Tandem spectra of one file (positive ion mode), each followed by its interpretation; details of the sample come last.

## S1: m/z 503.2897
303.1702	999	C17H23N2O3+
304.1738	241
267.1340	160	C13H19N2O4+
328.1658	151	C18H22N3O3+
319.1661	135	C17H23N2O4+
283.1281	79	C13H19N2O5+
503.2846	65	C26H39N4O6+ (precursor)
304.2022	55	C17H26N3O2+
243.1351	54	C11H19N2O4+
305.1762	47
229.1329	46	C14H17N2O+
268.1371	45
385.2460	33
501.2495	33
500.3475	31
501.2762	31
329.1706	31
237.1603	31
Assignment: Best ion formula, uncertain: C26H39N4O6+. RT = 204 s

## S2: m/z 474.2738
328.1654	999	C18H22N3O3+
474.2707	203	C24H36N5O5+ (precursor)
329.1684	169
229.1335	153	C14H17N2O+
470.2822	47
246.1602	47	C14H20N3O+
413.2392	36
243.1340	32
411.2600	32
381.2493	26
330.1722	23
313.2128	23
383.2276	23
346.1768	22
283.1293	21
Assignment: Best ion formula, uncertain: C24H36N5O5+. RT = 173 s

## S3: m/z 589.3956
589.3914	999	C27H53N6O8+ (precursor)
271.1648	318	C13H23N2O4+
319.2337	293	C14H31N4O4+
558.0165	253
586.0475	189
401.2386	127	C18H33N4O6+
471.2798	114	C22H39N4O7+
243.1338	105	C11H19N2O4+
289.1550	91	C16H21N2O3+
585.3174	73
263.1392	57	C14H19N2O3+
320.2368	52
326.1716	50	C15H24N3O5+
489.2694	47
587.3730	44
272.1680	44
328.1667	43
303.2398	42	C14H31N4O3+
Assignment: [M+H]+ of C27H52N6O8; probably C3 acyl DFO-B, CCCC(=O)N(O)CCCCCNC(=O)CCC(=O)N(O)CCCCCNC(=O)CCC(=O)N(O)CCCCCN or a near isomer. Likely class: Fatty Acyls. RT = 134 s

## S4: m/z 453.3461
453.3432	999	C24H45N4O4+ (precursor)
435.3327	390	C24H43N4O3+
436.3358	93
336.2281	64	C18H30N3O3+
326.2802	29	C18H36N3O2+
337.2313	14
437.3383	13
226.1918	11
417.3225	10
335.2442	8
Assignment: Tentatively O=C1CCCCC(=O)NCCCCCCNC(=O)CCCCC(=O)NCCCCCCN1 (C24H44N4O4, [M+H]+). Likely class: Lactams. RT = 152 s.
Structure candidates for C24H44N4O4 [M+H]+, most likely first: O=C1CCCCC(=O)NCCCCCCNC(=O)CCCCC(=O)NCCCCCCN1, p=64%; O=C1CCCCCNC(=O)CCCCCNC(=O)CCCCCNC(=O)CCCCCN1, p=8%; something else, p=28%

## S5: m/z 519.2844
319.1652	999	C17H23N2O4+
320.1684	229
283.1290	138	C13H19N2O5+
328.1662	36
321.1704	29
517.2793	28
284.1331	26
519.2784	21	C26H39N4O7+ (precursor)
Assignment: Best ion formula, uncertain: C26H39N4O7+. RT = 211 s

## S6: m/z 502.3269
499.3239	999
319.2344	643	C14H31N4O4+
502.3236	443	C23H44N5O7+ (precursor)
381.2134	342	C20H31NO6+•
500.3271	322
401.2398	312	C18H33N4O6+
283.1289	226	C13H19N2O5+
484.3136	152	C23H42N5O6+
320.2367	135
384.2139	103	C18H30N3O6+
382.2162	90
498.1675	79
485.3155	78
299.2085	76	C14H27N4O3+
402.2432	68
471.3421	51
284.1329	43
385.2162	35
Assignment: Best ion formula, uncertain: C23H44N5O7+. RT = 102 s

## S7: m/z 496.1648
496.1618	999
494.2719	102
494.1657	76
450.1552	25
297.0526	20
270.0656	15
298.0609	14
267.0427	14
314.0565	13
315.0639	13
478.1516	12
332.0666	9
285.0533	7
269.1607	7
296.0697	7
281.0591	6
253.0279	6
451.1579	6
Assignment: Precursor loses H2O to 478.1516, CH2O2 to 450.1552. No formula scored well. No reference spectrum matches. RT = 94 s

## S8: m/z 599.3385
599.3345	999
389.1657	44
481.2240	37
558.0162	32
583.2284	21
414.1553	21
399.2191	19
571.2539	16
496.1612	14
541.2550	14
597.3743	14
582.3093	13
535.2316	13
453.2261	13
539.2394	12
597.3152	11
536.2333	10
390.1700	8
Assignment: Precursor loses NH3 to 582.3093. No formula scored well. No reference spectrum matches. RT = 80 s

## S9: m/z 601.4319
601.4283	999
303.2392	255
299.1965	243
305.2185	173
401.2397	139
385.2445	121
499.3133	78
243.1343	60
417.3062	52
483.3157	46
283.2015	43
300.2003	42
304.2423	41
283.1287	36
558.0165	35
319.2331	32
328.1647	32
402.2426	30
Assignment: No formula scored well. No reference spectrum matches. RT = 161 s

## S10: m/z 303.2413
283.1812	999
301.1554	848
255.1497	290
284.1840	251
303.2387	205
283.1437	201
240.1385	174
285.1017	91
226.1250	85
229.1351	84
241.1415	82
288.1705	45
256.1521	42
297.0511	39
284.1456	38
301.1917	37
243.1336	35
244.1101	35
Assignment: Best ion formula, uncertain: C14H31N4O3+. Possibly formed in the source. Some main peaks are unassigned, so the spectrum may be mixed. RT = 105 s

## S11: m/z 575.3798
575.3760	999	C26H51N6O8+ (precursor)
319.2338	341	C14H31N4O4+
257.1500	339
457.2652	150	C21H37N4O7+
401.2395	74	C18H33N4O6+
572.0317	71
258.1530	53
320.2363	42
375.2607	35	C17H35N4O5+
458.2683	32
243.1346	26
572.3455	17
573.0341	16
496.1627	15
573.3936	15
283.1281	14
573.3525	13
402.2420	11
Assignment: [M+H]+ of C26H50N6O8; a weak lead is CCC(=O)N(O)CCCCCNC(=O)CCC(=O)N(O)CCCCCNC(=O)CCC(=O)N(O)CCCCCN or something close to it. Likely class: Fatty Acyls. RT = 122 s.
Structure candidates for C26H50N6O8 [M+H]+, most likely first: CCC(=O)N(O)CCCCCNC(=O)CCC(=O)N(O)CCCCCNC(=O)CCC(=O)N(O)CCCCCN, p=21%; something else, p=79%

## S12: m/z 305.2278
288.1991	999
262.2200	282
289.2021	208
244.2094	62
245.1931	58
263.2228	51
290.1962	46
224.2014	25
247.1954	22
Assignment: Precursor loses NH3 to 288.1991, HNCO to 262.2200. Candidate ion formulas, none certain: C15H33N2O2S+ (score 0.88, explains 70%). If right, neutral C15H32N2O2S, [M+H]+. Under C15H33N2O2S+: fragments: 288.1991 C15H30NO2S+, 262.2200 C14H32NOS+, 245.1931 C14H29OS+, 244.2094 C14H30NS+. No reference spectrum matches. RT = 257 s

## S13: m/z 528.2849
328.1656	999	C18H22N3O3+
528.2816	244	C27H38N5O6+ (precursor)
329.1690	232
229.1333	128	C14H17N2O+
246.1609	51	C14H20N3O+
283.1295	44	C13H19N2O5+
525.2428	43
461.2879	42
243.1340	29
319.1659	28
346.1763	25
330.1729	23
Assignment: Best ion formula, uncertain: C27H38N5O6+. RT = 194 s

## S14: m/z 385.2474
385.2442	999	C18H33N4O5+ (precursor)
283.1289	687	C13H19N2O5+
244.1656	608	C11H22N3O3+
267.1332	224	C13H19N2O4+
286.1757	129	C13H24N3O4+
245.1685	117
284.1301	116
383.2660	88
259.0750	87
383.2126	82
285.1024	70
382.2535	69
264.1338	68
245.1252	64	C9H17N4O4+
268.1666	61	C13H22N3O3+
335.2086	59	C17H27N4O3+
369.2468	58
383.1754	53
Assignment: Best ion formula, uncertain: C18H33N4O5+. RT = 87 s

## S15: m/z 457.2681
257.1496	999	C12H21N2O4+
328.1646	260	C18H22N3O3+
283.1287	175	C13H19N2O5+
453.3424	149
258.1529	126
455.2637	82
367.2699	64	C19H35N4O3+
453.2500	61
454.3469	56
229.1335	49	C14H17N2O+
435.3324	49
243.1349	48	C11H19N2O4+
310.1917	44	C19H24N3O+
423.3065	35
311.1936	33
436.3353	32
454.2521	32
441.3176	27
Assignment: C21H37N4O7+; most likely C21H36N4O7 as [M+H]+. No structure assigned. RT = 159 s.
Structure candidates for C21H36N4O7 [M+H]+, most likely first: O=C1CCC(=O)NCCCCCCN(O)C(=O)CCC(=O)NCCCCCN(O)C(=O)C1, p=13%; O=C1CCC(=O)NCCCCCN(O)C(=O)CCC(=O)NCCCCCN(O)C(=O)CC1 (in silico), p=11%; something else, p=76%

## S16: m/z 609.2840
609.2802	999	C33H41N2O9+ (precursor)
397.2116	300	C23H29N2O4+
398.2149	69
607.2653	65
448.1962	54	C23H30NO8+
605.3863	34
365.1846	33	C22H25N2O3+
319.1640	28	C17H23N2O4+
577.2543	19	C32H37N2O8+
328.1650	19
413.2648	18
436.1949	17	C22H30NO8+
449.1997	15
336.1591	12
606.3912	12
434.1803	11
368.1831	11
607.3639	9
Assignment: [M+H]+ of C33H40N2O9, probably Reserpine, COC(=O)C1C2CC3c4[nH]c5cc(OC)ccc5c4CCN3CC2CC(OC(=O)c2cc(OC)c(OC)c(OC)c2)C1OC. RT = 248 s.
Structure candidates for C33H40N2O9 [M+H]+, most likely first: Reserpine, COC(=O)C1C2CC3c4[nH]c5cc(OC)ccc5c4CCN3CC2CC(OC(=O)c2cc(OC)c(OC)c(OC)c2)C1OC, p=72%; Methoserpidine, COC(=O)C1C2CC3c4[nH]c5ccc(OC)cc5c4CCN3CC2CC(OC(=O)c2cc(OC)c(OC)c(OC)c2)C1OC, p=17%; COC(=O)C1C(OC)C(OC(=O)c2cc(OC)c(OC)c(OC)c2)CC2CCN3CCc4c([nH]c5cc(OC)ccc45)C3C21, p=5%; something else, p=6%

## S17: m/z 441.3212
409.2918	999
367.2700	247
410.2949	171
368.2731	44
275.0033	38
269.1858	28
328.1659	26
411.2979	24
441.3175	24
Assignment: Precursor loses CH4O to 409.2918. No formula scored well. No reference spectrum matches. RT = 163 s

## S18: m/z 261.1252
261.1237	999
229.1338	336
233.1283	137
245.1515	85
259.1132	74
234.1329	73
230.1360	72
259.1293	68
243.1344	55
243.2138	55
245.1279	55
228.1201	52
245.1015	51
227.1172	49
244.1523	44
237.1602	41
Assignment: Best ion formula, uncertain: C14H17N2O3+. RT = 90 s

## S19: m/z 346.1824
346.1802	999	C23H24NO2+ (precursor)
232.1119	238	C17H14N+
233.1149	46
344.2108	26
325.2853	9
278.2856	7
271.0606	7
300.1723	7
343.2112	6
267.1326	6
283.1274	6
271.1909	6
301.1222	6
316.2248	5
325.2473	5
Assignment: Best ion formula, uncertain: C23H24NO2+. RT = 266 s.
Structure candidates, most likely first: C(=Cc1cc[n+](CCC2OCCCO2)c2ccccc12)c1ccccc1 as [M]+, p=13%; Oridamycin A, CC12CCC(O)C(C)(C(=O)O)C1CCc1cc3[nH]c4ccccc4c3cc12 as [M+H-H2O]+, p=7%; something else, p=80%

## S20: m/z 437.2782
319.1652	999	C17H23N2O4+
437.2757	465	C22H37N4O5+ (precursor)
320.1684	142
Assignment: [M+H]+ of C22H36N4O5; a weak lead is legonoxamine D, NCCCCCN(O)C(=O)CCC(=O)NCCCCCN(O)C(=O)Cc1ccccc1 or something close to it. Likely class: Benzene and substituted derivatives. RT = 136 s.
Structure candidates for C22H36N4O5 [M+H]+, most likely first: legonoxamine D, NCCCCCN(O)C(=O)CCC(=O)NCCCCCN(O)C(=O)Cc1ccccc1, p=14%; something else, p=86%

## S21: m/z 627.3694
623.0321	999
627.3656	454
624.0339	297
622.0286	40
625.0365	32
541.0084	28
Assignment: Best ion formula, uncertain: C27H52N6NaO9+. This ion alone may not settle the call. Some main peaks are unassigned, so the spectrum may be mixed. RT = 113 s

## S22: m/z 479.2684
479.2658	999	C27H35N4O4+ (precursor)
319.2017	144	C18H27N2O3+
251.1392	70	C13H19N2O3+
263.1392	62	C14H19N2O3+
328.1657	54	C18H22N3O3+
320.2051	31
319.1646	31	C17H23N2O4+
243.1343	30	C11H19N2O4+
461.2577	27
400.2967	22
305.1864	16	C17H25N2O3+
477.1912	15
229.1332	15	C14H17N2O+
283.1306	14	C16H17N3O2+•
462.2608	14	C27H34N4O3+•
252.1415	13
332.1985	12
319.2322	12
Assignment: Best ion formula, uncertain: C27H35N4O4+. RT = 231 s

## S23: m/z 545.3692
545.3661	999	C25H49N6O7+ (precursor)
303.2394	304	C14H31N4O3+
243.1344	209
305.2186	107	C13H29N4O4+
385.2445	67	C18H33N4O5+
319.2342	66	C14H31N4O4+
443.2502	66	C20H35N4O7+
361.2447	63	C16H33N4O5+
427.2553	62	C20H35N4O6+
304.2424	47
227.1394	36	C11H19N2O3+
401.2396	35	C18H33N4O6+
244.1373	22
345.2498	19	C16H33N4O4+
428.2585	15
386.2477	15
306.2218	14
267.1342	14
Assignment: [M+H]+ of C25H48N6O7; a weak lead is CC(=O)N(O)CCCCCNC(=O)CCC(=O)NCCCCCNC(=O)CCC(=O)N(O)CCCCCN or something close to it. Likely class: Fatty Acyls. RT = 104 s.
Structure candidates for C25H48N6O7 [M+H]+, most likely first: CC(=O)N(O)CCCCCNC(=O)CCC(=O)N(O)CCCCCNC(=O)CCC(=O)NCCCCCN, p=15%; CC(=O)NCCCCCNC(=O)CCC(=O)N(O)CCCCCNC(=O)CCC(=O)N(O)CCCCCN, p=8%; CC(=O)N(O)CCCCCNC(=O)CCC(=O)NCCCCCNC(=O)CCC(=O)N(O)CCCCCN, p=5%; something else, p=72%

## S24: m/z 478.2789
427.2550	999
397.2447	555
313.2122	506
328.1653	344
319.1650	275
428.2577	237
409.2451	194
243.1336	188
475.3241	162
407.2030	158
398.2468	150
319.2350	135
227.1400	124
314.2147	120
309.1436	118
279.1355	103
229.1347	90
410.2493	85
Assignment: Candidate ion formulas, none certain: C22H44N3O4S2+ (score 0.13, explains 80%). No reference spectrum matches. RT = 179 s

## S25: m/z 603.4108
603.4073	999	C28H55N6O8+ (precursor)
361.2444	383	C16H33N4O5+
243.1341	372
401.2391	216	C18H33N4O6+
319.2338	213	C14H31N4O4+
443.2497	209	C20H35N4O7+
285.1809	169
485.2968	81	C23H41N4O7+
362.2474	75
444.2527	56
303.1703	53	C17H23N2O3+
244.1370	50
402.2422	39
320.2370	33
283.1289	26
403.2912	25	C19H39N4O5+
286.1841	24
486.2993	22
Assignment: C28H55N6O8+; most likely C28H54N6O8 as [M+H]+. No structure assigned. Likely class: Fatty Acyls. RT = 146 s.
Structure candidates, most likely first: tenacibactin D, CC(C)CC(=O)N(O)CCCCCNC(=O)CCC(=O)N(O)CCCCCNC(=O)CCC(=O)N(O)CCCCCN as [M+H]+, p=6%; CC(=O)N(O)CCCCCNC(=O)CCC(=O)N(O)CCCCCNC(=O)CCC(=O)N(O)CCCCCNC(C)C as [M+H]+, p=5%; CCCNCCCCCN(O)C(=O)CCC(=O)NCCCCCN(O)C(=O)CCC(=O)NCCCCCN(O)C(C)=O as [M+H]+, p=4%; CC(=O)N(O)CCCCCNC(=O)CCC(=O)N(O)CCCCCNC(=O)CCC(=O)N(O)CCCCC[N+](C)(C)C as [M]+, p=4%; something else, p=81%

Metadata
Organism or sample type: Streptomyces sp. S29
Instrument: Bruker maXis II
Preparation in this study: Sec-butanol extracts of ISP2 cultures, desferrioxamine-rich fractions, LC-MS on a Bruker maXis II.
Run details: medium: ISP2; treatment: monoculture (no partner)
Dataset: Lupine rhizosphere culture collection - Streptomyces sp. S29 coculture dataset
